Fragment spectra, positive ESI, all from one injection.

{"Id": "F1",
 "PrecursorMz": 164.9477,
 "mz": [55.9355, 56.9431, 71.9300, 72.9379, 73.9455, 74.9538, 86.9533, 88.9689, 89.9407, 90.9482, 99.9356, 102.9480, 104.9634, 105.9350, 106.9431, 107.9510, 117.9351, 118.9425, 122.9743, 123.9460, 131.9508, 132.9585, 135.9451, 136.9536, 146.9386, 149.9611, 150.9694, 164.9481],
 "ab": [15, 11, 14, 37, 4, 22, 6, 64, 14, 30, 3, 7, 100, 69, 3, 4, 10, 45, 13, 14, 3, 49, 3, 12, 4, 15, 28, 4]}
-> Probably not a sample metabolite as such: iron adduct ion, FeC2H5O5+. Confidence 0.97. Observed at 1781 s. CE 30.

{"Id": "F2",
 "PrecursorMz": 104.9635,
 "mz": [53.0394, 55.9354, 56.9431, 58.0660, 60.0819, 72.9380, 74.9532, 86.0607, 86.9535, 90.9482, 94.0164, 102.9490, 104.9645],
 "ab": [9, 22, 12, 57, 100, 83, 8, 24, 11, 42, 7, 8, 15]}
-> Probably not a sample metabolite as such: iron adduct ion, FeCH5O2+. Confidence 0.97. Observed at 1783 s. CE 30.

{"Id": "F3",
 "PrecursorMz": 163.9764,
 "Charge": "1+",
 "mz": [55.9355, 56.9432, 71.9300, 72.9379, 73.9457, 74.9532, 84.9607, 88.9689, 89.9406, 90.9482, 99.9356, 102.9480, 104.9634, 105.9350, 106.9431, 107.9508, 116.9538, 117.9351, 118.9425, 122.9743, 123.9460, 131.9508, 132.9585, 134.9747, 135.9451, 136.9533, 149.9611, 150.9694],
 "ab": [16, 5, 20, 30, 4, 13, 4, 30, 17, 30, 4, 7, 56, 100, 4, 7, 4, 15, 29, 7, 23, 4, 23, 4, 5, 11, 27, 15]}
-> Reads as inorganic or metal-containing ion. Confidence 0.80. Observed at 1782 s. CE 30.

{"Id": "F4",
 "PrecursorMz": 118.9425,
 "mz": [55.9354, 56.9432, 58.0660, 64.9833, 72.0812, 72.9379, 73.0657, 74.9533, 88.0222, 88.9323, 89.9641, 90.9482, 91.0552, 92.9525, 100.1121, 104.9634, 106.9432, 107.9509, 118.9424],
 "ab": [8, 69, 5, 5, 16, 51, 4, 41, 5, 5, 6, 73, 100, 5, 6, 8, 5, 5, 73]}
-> Probably not a sample metabolite as such: iron adduct ion, FeCH3O3+. Confidence 0.97. Observed at 1781 s. CE 30.

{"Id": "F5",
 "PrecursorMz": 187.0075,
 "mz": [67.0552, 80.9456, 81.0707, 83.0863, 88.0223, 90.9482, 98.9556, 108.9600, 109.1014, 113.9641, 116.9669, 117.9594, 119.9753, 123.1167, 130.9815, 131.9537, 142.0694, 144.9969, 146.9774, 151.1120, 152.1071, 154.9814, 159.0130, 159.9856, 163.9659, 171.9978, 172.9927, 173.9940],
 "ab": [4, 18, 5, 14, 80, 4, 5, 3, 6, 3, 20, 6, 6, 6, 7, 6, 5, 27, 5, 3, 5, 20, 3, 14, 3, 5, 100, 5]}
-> Unassigned. The spectrum may be mixed. Observed at 1783 s. CE 30.

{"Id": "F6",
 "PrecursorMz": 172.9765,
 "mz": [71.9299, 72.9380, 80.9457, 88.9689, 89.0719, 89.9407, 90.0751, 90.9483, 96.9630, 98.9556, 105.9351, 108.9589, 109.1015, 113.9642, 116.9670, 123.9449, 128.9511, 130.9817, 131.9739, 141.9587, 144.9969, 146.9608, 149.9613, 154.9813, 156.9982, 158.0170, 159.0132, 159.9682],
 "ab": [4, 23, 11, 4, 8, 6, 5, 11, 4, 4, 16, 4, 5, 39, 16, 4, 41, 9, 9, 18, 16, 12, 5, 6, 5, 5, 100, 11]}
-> Reads as inorganic or metal-containing ion. Confidence 0.80. Observed at 1781 s. CE 30.

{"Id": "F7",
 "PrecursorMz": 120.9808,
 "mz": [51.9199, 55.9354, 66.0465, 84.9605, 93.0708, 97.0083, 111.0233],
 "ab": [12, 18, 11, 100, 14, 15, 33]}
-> Probably not a sample metabolite as such: calcium adduct ion, CaC2H4NONa+. This scan alone may not settle the call. Confidence 0.72. Observed at 1782 s. CE 30.

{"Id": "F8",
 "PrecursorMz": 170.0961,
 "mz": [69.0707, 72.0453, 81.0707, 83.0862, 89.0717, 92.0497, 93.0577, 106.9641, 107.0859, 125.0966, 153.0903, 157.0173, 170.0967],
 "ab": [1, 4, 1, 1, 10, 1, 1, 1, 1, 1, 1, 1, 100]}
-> Ion formula C12H12N+; adduct and structure open. Observed at 1783 s. CE 30.

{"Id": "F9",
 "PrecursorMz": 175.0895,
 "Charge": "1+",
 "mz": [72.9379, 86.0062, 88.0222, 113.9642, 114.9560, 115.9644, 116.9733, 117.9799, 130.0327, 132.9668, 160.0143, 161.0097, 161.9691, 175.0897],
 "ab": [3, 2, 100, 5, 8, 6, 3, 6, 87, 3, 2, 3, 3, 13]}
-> Likely formula C7H14N2OS ([M+H]+, ion C7H15N2OS+). Confidence 0.89. Observed at 1783 s. CE 30.
Possible structures for C7H14N2OS [M+H]+ (probability): N,N-dimethylmorpholine-4-carbothioamide, CN(C)C(=S)N1CCOCC1 0.36; other 0.64
Peak assignments: m/z 88.0222 C3H6NS+ loss of C4H9NO; m/z 130.0327 C5H8NOS+ loss of C2H7N; m/z 175.0897 C7H15N2OS+ precursor

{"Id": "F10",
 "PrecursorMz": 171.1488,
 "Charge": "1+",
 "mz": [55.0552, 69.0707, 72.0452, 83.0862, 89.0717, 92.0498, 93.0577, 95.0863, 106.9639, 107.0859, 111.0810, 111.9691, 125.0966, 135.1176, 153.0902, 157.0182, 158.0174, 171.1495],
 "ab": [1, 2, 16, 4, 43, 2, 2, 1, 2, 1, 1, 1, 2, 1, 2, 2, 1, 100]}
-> Tentatively 3-Cyclohexyl-1,1-dimethylurea, CN(C)C(=O)NC1CCCCC1 (C9H18N2O, [M+H]+). Confidence 0.64. Observed at 1782 s. CE 30.
Possible structures for C9H18N2O [M+H]+ (probability): 3-Cyclohexyl-1,1-dimethylurea, CN(C)C(=O)NC1CCCCC1 0.64; other 0.36
Peak assignments: m/z 69.0707 C5H9+; m/z 72.0452 C3H6NO+ loss of C6H13N; m/z 83.0862 C6H11+ loss of C3H8N2O; m/z 89.0717 C3H9N2O+ loss of C6H10; m/z 92.0498 C6H6N+ loss of C3H13NO; m/z 125.0966 C8H13O+ loss of CH6N2; m/z 171.1495 C9H19N2O+ precursor

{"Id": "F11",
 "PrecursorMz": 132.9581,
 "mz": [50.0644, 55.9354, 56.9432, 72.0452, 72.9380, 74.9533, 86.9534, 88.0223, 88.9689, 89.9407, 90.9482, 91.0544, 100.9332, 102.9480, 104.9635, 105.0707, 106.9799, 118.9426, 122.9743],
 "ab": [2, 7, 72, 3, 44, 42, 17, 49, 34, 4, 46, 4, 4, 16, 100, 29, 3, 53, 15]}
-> Reads as inorganic or metal-containing ion. Confidence 0.80. Observed at 1783 s. CE 30.

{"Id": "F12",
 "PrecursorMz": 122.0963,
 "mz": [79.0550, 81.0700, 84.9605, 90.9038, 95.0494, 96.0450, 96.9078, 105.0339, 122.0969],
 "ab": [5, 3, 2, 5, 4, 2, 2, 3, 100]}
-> Ion formula C8H12N+; adduct and structure open. Observed at 1781 s. CE 30.

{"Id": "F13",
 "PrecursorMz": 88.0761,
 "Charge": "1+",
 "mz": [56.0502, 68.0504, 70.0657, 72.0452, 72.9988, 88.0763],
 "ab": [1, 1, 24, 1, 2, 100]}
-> Ion formula C4H10NO+; adduct and structure open. Confidence 0.92. Observed at 1783 s. CE 30.
Possible structures (probability): Diethanolamine, OCCNCCO as [M+H-H2O]+ 0.28; 1,2-dimethylaziridin-2-ol, CN1CC1(C)O as [M+H]+ 0.05; 2-(1-Aziridinyl)ethanol, OCCN1CC1 as [M+H]+ 0.04; other 0.63
Peak assignments: m/z 70.0657 C4H8N+ loss of H2O; m/z 88.0763 C4H10NO+ precursor

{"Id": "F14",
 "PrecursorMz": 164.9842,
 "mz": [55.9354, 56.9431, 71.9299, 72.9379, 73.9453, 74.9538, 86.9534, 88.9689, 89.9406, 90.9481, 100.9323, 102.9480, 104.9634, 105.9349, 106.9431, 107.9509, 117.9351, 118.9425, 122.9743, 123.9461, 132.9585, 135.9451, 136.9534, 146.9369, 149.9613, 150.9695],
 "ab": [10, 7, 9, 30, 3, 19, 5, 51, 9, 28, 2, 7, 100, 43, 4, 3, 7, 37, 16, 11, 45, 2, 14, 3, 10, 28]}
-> Reads as inorganic or metal-containing ion. Confidence 0.80. Observed at 1781 s. CE 30.

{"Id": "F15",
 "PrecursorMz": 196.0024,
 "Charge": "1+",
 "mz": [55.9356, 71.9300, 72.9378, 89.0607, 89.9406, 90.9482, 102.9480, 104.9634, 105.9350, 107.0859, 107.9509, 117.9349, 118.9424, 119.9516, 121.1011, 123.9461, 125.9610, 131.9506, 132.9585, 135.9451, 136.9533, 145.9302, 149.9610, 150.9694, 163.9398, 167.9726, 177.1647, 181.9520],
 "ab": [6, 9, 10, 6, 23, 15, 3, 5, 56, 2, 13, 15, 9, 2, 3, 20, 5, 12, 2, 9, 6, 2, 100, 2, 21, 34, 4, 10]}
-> Reads as inorganic or metal-containing ion. Confidence 0.80. Observed at 1783 s. CE 30.

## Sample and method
Sample origin: Homo sapiens
Mass spectrometer: Agilent 6545 QTOF
Sample: genotype: KDM2B knockdown (shKDM2B); material: breast cancer cells; extract: 80% methanol; strain: MDA-MB-231; chromatography: Reversed phase; Agilent InfityLab Poroshell 120 SB-C18 (100 x 2.1mm, 2.7um)
Title: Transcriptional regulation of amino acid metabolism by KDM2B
